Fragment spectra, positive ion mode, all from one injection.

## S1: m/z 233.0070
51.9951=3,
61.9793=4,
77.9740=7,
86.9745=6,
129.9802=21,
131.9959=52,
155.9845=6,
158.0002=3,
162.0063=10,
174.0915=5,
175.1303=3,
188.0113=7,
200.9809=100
Precursor loses CH4O to 200.9809. Ranked ion formulas (unconfirmed): C6H6ClN4O4+ (85% of fragment height); C7H6KN4O3+ (72% of fragment height). Observed at 8.7 min.

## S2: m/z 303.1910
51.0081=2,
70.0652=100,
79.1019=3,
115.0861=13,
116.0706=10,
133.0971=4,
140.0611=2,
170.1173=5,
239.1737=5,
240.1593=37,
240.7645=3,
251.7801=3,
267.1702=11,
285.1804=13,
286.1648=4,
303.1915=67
[M+H]+ of C14H26N2O5; best candidate, uncertain: 9-[[(1S)-4-amino-1-carboxybutyl]amino]-9-oxononanoic acid, NCCCC(NC(=O)CCCCCCCC(=O)O)C(=O)O. Observed at 8.8 min.
Ranked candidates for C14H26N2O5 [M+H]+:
  9-[[(1S)-4-amino-1-carboxybutyl]amino]-9-oxononanoic acid, NCCCC(NC(=O)CCCCCCCC(=O)O)C(=O)O: 50%
  not listed: 50%
Annotated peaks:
  m/z 70.0652 C4H8N+
  m/z 115.0861 C5H11N2O+
  m/z 116.0706 C5H10NO2+
  m/z 170.1173 C9H16NO2+
  m/z 240.1593 C13H22NO3+ (CH5NO2 lost)
  m/z 267.1702 C14H23N2O3+ (2 H2O lost)
  m/z 285.1804 C14H25N2O4+ (H2O lost)
  m/z 303.1915 precursor

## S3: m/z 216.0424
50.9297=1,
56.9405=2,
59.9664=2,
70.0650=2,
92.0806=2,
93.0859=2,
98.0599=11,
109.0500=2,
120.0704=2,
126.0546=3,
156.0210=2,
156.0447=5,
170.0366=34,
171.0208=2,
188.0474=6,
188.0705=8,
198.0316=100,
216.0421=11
Best ion formula, uncertain: C9H11ClNO3+. Observed at 8.8 min.
Annotated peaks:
  m/z 98.0599 C5H8NO+
  m/z 170.0366 C8H9ClNO+ (CH2O2 lost)
  m/z 188.0474 C8H11ClNO2+ (CO lost)
  m/z 198.0316 C9H9ClNO2+ (H2O lost)
  m/z 216.0421 precursor

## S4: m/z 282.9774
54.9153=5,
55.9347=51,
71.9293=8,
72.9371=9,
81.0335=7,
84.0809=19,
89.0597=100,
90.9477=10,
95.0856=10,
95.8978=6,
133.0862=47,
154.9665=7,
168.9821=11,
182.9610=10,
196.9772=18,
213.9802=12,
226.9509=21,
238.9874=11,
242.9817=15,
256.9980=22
Likely inorganic or metal-containing ion. Observed at 8.8 min.

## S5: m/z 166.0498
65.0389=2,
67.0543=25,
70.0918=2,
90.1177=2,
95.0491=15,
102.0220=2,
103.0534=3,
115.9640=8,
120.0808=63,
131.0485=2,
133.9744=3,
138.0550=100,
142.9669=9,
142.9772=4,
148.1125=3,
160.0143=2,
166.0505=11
Composition C8H8NO3+; not identified further. This scan alone may not settle the call. Observed at 8.9 min.
Annotated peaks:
  m/z 67.0543 C5H7+ (C3HNO3 lost)
  m/z 95.0491 C6H7O+ (C2HNO2 lost)
  m/z 138.0550 C7H8NO2+ (CO lost)
  m/z 166.0505 precursor

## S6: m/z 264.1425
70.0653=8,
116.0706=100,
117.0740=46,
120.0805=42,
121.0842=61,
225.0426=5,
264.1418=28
Small ions: 120.0805 C8H10N+, 116.0706 C5H10NO2+, 70.0653 C4H8N+. Often a marker: 120.0805 (phenylalanine immonium); isomers are possible. Observed at 8.9 min.

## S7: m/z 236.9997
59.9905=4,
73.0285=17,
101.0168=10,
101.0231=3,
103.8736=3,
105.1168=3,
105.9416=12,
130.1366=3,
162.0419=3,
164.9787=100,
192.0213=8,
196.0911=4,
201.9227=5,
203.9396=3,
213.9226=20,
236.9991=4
Best ion formula, uncertain: C6H9N2O4S2+. Observed at 8.9 min.
Ranked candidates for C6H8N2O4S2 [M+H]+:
  2-(1,3-dioxolan-2-yl)-1,3-thiazole-5-sulfonamide, NS(=O)(=O)c1cnc(C2OCCO2)s1: 8%
  3-(1,3-thiazol-2-ylsulfamoyl)propanoic acid, O=C(O)CCS(=O)(=O)Nc1nccs1: 6%
  not listed: 86%
Annotated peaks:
  m/z 73.0285 C3H5O2+
  m/z 101.0168 C3H5N2S+
  m/z 105.9416 CNOS2+
  m/z 164.9787 C3H5N2O2S2+ (C3H4O2 lost)
  m/z 236.9991 precursor

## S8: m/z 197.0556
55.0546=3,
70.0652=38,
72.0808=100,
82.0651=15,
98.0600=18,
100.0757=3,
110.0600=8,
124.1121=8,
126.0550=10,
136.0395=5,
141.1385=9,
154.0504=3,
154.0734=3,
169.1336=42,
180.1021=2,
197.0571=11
Small ions: 126.0550 C6H8NO2+, 110.0600 C6H8NO+, 98.0600 C5H8NO+, 82.0651 C5H8N+, 70.0652 C4H8N+. Often a marker: 70.0652 (proline immonium); isomers are possible. Observed at 9.0 min.

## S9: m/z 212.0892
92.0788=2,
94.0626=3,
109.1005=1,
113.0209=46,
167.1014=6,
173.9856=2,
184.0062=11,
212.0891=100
Best ion formula, uncertain: C8H15NNaO4+. Observed at 9.0 min.
Ranked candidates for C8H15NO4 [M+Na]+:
  2-(ethoxycarbonylamino)-3-methylbutanoic acid, CCOC(=O)NC(C(=O)O)C(C)C: 12%
  not listed: 88%
Annotated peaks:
  m/z 94.0626 C4H9NNa+
  m/z 113.0209 C3H6NaO3+ (C5H9NO lost)
  m/z 212.0891 precursor

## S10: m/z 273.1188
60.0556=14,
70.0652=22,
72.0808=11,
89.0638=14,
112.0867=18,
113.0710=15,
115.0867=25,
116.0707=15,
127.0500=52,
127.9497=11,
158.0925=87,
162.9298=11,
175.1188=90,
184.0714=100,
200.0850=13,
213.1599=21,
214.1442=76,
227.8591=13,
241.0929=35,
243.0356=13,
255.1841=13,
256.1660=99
Precursor loses CH4O to 241.0929. Small ions: 158.0925 C6H12N3O2+, 127.0500 C5H7N2O2+, 116.0707 C5H10NO2+, 115.0867 C5H11N2O+, 113.0710 C5H9N2O+, 112.0867 C5H10N3+, 72.0808 C4H10N+, 70.0652 C4H8N+. Often a marker: 70.0652 (proline immonium); isomers are possible. Observed at 9.1 min.

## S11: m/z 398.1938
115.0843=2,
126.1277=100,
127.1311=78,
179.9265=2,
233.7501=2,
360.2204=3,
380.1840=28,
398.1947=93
Precursor loses H2O to 380.1840. Small ions: 126.1277 C8H16N+. Observed at 9.2 min.

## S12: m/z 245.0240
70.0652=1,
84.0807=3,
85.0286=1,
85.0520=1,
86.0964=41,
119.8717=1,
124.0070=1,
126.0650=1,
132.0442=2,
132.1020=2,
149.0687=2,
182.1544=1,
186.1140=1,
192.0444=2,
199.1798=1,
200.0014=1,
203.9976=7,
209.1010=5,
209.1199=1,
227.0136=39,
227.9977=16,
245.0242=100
Precursor loses NH3 to 227.9977, H2O to 227.0136. Observed at 9.2 min.

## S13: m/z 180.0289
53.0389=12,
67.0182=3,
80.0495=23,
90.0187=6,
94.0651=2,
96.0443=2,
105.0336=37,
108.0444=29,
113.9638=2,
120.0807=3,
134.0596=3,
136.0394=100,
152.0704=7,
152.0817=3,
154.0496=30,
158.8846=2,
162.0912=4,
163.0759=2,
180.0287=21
Best ion formula, uncertain: C8H6NO4+. Observed at 9.3 min.
Annotated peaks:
  m/z 80.0495 C5H6N+ (C3O4 lost)
  m/z 105.0336 C7H5O+ (CHNO3 lost)
  m/z 108.0444 C6H6NO+ (C2O3 lost)
  m/z 136.0394 C7H6NO2+ (CO2 lost)
  m/z 180.0287 precursor

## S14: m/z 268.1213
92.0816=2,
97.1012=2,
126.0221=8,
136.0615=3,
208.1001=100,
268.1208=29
Precursor loses C2H4O2 to 208.1001. Ranked ion formulas (unconfirmed): C10H22NO5S+ (82% of fragment height). Observed at 9.3 min.

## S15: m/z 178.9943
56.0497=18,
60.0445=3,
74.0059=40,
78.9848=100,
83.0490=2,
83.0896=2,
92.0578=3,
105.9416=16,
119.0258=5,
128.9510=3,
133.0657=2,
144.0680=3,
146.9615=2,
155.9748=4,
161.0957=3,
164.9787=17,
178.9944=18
Ranked ion formulas (unconfirmed): C4H7N2O2S2+ (65% of fragment height). If right, neutral C4H6N2O2S2, [M+H]+. Assuming C4H7N2O2S2+: assigned ions: 164.9787 C3H5N2O2S2+, 105.9416 CNOS2+, 78.9848 CH3O2S+, 74.0059 C2H4NS+, 56.0497 C3H6N+. Observed at 9.3 min.

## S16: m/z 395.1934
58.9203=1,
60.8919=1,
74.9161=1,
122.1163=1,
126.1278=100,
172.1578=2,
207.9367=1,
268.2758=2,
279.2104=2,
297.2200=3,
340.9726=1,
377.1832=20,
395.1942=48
Precursor loses H2O to 377.1832. Small ions: 126.1278 C8H16N+. Ranked ion formulas (unconfirmed): C21H28N2NaO4+ (54% of fragment height). Observed at 9.4 min.

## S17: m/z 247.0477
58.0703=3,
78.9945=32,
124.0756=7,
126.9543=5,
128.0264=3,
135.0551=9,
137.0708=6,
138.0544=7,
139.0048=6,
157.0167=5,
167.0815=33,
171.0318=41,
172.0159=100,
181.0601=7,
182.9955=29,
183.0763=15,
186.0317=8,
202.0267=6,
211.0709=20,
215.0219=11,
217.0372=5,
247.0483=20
C9H12ClN2O4+; most likely C9H11ClN2O4 as [M+H]+. No structure assigned. Observed at 9.5 min.
Annotated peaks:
  m/z 78.9945 C2H4ClO+
  m/z 124.0756 C7H10NO+
  m/z 135.0551 C7H7N2O+
  m/z 137.0708 C7H9N2O+
  m/z 138.0544 C7H8NO2+
  m/z 139.0048 C6H4ClN2+
  m/z 157.0167 C6H6ClN2O+ (C3H6O3 lost)
  m/z 167.0815 C8H11N2O2+ (CHClO2 lost)
  m/z 171.0318 C7H8ClN2O+ (C2H4O3 lost)
  m/z 172.0159 C7H7ClNO2+ (C2H5NO2 lost)
  m/z 181.0601 C8H9N2O3+ (CH3ClO lost)
  m/z 182.9955 C7H4ClN2O2+ (C2H8O2 lost)
  m/z 183.0763 C8H11N2O3+ (CHClO lost)
  m/z 186.0317 C8H9ClNO2+ (CH3NO2 lost)
  m/z 202.0267 C8H9ClNO3+ (CH3NO lost)
  m/z 211.0709 C9H11N2O4+ (HCl lost)
  m/z 215.0219 C8H8ClN2O3+ (CH4O lost)
  m/z 217.0372 C8H10ClN2O3+ (CH2O lost)
  m/z 247.0483 precursor

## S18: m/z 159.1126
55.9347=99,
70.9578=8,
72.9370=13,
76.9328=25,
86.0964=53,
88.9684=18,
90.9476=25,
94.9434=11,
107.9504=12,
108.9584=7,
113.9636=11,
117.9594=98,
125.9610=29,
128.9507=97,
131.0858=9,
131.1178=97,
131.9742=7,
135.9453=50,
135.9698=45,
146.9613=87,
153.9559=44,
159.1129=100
Best ion formula, uncertain: C7H15N2O2+. Some main peaks are unassigned, so the spectrum may be mixed. Observed at 9.5 min.

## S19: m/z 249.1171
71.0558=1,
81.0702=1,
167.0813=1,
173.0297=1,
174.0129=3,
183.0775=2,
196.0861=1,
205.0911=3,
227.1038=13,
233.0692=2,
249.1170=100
Small ions: 81.0702 C6H9+. Observed at 9.5 min.

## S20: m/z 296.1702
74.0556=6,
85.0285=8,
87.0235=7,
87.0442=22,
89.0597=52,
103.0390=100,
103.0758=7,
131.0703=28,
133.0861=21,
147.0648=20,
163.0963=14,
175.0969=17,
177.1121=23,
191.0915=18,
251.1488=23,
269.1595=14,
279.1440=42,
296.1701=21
[M+NH4]+ of C12H22O7; best candidate, uncertain: 1,4,7,10,13,16-hexaoxacyclooctadecan-2-one, O=C1COCCOCCOCCOCCOCCO1. Observed at 9.6 min.
Ranked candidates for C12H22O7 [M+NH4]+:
  1,4,7,10,13,16-hexaoxacyclooctadecan-2-one, O=C1COCCOCCOCCOCCOCCO1: 66%
  not listed: 34%
Annotated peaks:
  m/z 85.0285 C4H5O2+
  m/z 87.0442 C4H7O2+
  m/z 89.0597 C4H9O2+
  m/z 103.0390 C4H7O3+
  m/z 103.0758 C5H11O2+
  m/z 131.0703 C6H11O3+
  m/z 133.0861 C6H13O3+
  m/z 147.0648 C6H11O4+
  m/z 163.0963 C7H15O4+
  m/z 175.0969 C8H15O4+
  m/z 177.1121 C8H17O4+
  m/z 191.0915 C8H15O5+
  m/z 251.1488 C11H23O6+ (CH3NO lost)
  m/z 269.1595 C11H25O7+ (HCN lost)
  m/z 279.1440 C12H23O7+ (NH3 lost)
  m/z 296.1701 precursor

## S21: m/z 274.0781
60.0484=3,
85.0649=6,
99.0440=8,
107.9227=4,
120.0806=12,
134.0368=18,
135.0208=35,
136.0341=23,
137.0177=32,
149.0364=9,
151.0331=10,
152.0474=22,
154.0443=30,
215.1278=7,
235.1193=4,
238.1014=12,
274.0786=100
Precursor loses HCl to 238.1014. Small ions: 120.0806 C8H10N+, 99.0440 C5H7O2+, 85.0649 C5H9O+. Often a marker: 120.0806 (phenylalanine immonium); isomers are possible. Observed at 9.6 min.

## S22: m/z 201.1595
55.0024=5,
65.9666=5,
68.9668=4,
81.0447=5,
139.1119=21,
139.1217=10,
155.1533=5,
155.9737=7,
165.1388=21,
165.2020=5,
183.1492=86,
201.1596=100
C10H21N2O2+; most likely C10H20N2O2 as [M+H]+. No structure assigned. Observed at 9.6 min.
Annotated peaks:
  m/z 81.0447 C4H5N2+
  m/z 139.1119 C9H15O+ (CH6N2O lost)
  m/z 155.1533 C9H19N2+ (CH2O2 lost)
  m/z 165.1388 C10H17N2+ (2 H2O lost)
  m/z 183.1492 C10H19N2O+ (H2O lost)
  m/z 201.1596 precursor

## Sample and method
Sample origin: Homo sapiens
Material: cord serum
Method: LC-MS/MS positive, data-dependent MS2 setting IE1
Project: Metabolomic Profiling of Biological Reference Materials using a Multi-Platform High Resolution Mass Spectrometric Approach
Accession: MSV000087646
